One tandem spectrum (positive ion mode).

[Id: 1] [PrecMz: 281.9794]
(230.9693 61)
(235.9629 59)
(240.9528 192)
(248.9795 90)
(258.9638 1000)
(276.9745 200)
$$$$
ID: Likely inorganic or metal-containing ion. RT = 0.6 min

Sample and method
Source given for the study: environmental samples
MS platform: Q Exactive
Study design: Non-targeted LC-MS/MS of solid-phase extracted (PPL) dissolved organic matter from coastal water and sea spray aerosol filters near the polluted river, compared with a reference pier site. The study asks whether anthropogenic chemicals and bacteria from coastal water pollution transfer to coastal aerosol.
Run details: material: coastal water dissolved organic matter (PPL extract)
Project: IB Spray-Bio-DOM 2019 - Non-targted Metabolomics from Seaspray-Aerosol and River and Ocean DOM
Tags: Sea Spray, Aerosol, DOM, Xenobiotics, Non-Targetd Metabolomics
Accession: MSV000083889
